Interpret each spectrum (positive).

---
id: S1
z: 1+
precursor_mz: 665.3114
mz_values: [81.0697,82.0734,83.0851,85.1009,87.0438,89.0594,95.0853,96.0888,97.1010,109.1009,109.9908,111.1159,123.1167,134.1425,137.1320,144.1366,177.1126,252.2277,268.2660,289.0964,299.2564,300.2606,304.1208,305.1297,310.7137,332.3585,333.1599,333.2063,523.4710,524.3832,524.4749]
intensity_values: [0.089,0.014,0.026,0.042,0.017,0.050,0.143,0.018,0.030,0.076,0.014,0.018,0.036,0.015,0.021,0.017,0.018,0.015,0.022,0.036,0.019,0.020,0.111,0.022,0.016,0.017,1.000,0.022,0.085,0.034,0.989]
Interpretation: The ion at 333.1599 would be the monomer if this is a proton-bound dimer. Fragments with one fitting formula: 109.1009 C8H13+, 95.0853 C7H11+, 81.0697 C6H9+. It comes off at 592 s.

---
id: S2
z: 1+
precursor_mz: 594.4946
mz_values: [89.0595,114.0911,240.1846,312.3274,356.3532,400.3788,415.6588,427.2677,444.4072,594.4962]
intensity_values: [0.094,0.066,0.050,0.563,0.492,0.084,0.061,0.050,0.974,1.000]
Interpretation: Fragments with one fitting formula: 114.0911 C6H12NO+, 89.0595 C4H9O2+. It comes off at 578 s.

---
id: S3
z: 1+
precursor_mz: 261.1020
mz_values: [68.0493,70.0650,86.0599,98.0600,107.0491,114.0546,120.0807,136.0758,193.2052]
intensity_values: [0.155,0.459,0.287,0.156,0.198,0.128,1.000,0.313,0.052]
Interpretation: Tentative composition C17H13N2O+. It comes off at 592 s.

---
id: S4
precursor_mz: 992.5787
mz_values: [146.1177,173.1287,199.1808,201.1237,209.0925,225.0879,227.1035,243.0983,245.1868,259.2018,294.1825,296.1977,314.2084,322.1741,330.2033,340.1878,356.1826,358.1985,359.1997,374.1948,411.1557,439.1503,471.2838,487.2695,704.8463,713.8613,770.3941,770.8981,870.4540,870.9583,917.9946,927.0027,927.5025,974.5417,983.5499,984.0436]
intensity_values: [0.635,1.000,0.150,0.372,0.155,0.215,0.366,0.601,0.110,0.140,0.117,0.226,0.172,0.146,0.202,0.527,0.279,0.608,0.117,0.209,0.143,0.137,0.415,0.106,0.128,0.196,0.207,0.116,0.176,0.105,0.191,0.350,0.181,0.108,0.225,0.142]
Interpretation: Fragments with one fitting formula: 173.1287 C8H17N2O2+, 146.1177 C7H16NO2+. It comes off at 585 s.

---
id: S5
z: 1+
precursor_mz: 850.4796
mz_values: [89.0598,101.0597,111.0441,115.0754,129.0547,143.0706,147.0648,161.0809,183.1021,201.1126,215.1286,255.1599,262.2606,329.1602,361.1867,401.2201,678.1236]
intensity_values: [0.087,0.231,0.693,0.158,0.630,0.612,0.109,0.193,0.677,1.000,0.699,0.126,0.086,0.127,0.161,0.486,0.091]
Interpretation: Tentative composition C41H72NO17+. (p = 0.75). It comes off at 589 s.

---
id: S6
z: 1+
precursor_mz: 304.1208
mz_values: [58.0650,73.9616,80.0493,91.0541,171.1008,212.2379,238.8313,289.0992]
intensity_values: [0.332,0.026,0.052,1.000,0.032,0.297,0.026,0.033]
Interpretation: Candidate ion formulas, none certain: C13H22NO5S+ 0.22. Fragments with one fitting formula: 91.0541 C7H7+, 80.0493 C5H6N+, 58.0650 C3H8N+. It comes off at 592 s.

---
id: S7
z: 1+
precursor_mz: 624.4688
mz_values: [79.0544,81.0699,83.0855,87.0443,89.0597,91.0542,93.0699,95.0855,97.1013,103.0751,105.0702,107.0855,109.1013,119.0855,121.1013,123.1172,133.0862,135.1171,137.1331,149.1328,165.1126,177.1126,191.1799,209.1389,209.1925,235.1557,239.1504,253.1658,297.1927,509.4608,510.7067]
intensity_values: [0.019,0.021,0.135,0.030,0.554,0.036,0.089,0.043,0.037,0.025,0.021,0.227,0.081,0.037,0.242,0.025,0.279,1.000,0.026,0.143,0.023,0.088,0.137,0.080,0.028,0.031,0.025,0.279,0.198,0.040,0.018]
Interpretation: Tentative composition C32H66NO10+. (p = 0.63). It comes off at 597 s.

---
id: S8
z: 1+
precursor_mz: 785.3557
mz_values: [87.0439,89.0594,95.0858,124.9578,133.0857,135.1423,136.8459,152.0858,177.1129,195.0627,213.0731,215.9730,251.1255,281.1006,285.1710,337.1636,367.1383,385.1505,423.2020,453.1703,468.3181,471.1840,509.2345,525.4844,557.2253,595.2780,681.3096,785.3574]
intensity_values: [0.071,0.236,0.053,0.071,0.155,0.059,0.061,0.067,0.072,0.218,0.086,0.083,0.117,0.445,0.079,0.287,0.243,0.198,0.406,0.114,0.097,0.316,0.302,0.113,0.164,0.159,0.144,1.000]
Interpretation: Fragments with one fitting formula: 133.0857 C6H13O3+, 89.0594 C4H9O2+, 87.0439 C4H7O2+. It comes off at 603 s.

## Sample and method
Species: Burkholderia
MS platform: Orbitrap ID-X
Sample: medium: M9; method: Orbitrap ID-X LC-MS/MS; extract: methanol pellet extraction
Data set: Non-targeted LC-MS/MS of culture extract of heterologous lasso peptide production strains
